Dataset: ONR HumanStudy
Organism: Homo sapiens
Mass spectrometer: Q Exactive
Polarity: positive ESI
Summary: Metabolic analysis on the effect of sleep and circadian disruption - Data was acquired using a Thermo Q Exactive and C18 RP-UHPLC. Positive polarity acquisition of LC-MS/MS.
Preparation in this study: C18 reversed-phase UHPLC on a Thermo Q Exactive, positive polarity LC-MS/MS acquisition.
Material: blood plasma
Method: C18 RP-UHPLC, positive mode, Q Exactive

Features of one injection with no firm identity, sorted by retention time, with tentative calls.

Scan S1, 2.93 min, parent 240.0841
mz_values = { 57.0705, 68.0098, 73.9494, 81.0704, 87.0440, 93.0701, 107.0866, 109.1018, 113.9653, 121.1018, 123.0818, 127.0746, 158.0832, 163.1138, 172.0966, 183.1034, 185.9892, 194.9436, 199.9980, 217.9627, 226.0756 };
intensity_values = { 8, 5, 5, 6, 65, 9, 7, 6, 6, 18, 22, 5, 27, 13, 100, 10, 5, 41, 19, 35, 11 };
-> By mass alone: 87.0440 C4H7O2+, 81.0704 C6H9+, 57.0705 C4H9+. No confident formula. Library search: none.

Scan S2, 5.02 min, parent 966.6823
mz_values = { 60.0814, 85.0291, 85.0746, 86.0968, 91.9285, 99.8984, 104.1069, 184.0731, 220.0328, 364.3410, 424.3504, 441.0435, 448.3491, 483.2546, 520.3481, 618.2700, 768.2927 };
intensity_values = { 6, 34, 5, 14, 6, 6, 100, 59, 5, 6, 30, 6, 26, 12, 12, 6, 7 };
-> By mass alone: 104.1069 C5H14NO+, 86.0968 C5H12N+, 85.0291 C4H5O2+, 60.0814 C3H10N+. Often a marker: 104.1069 (choline), 85.0291 (the acylcarnitine marker); isomers are possible. No confident formula. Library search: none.

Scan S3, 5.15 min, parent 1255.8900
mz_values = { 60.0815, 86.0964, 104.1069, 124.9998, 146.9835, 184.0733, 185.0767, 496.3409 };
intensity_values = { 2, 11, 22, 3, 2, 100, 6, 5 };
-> By mass alone: 104.1069 C5H14NO+, 86.0964 C5H12N+. Often a marker: 104.1069 (choline); isomers are possible. No confident formula. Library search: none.
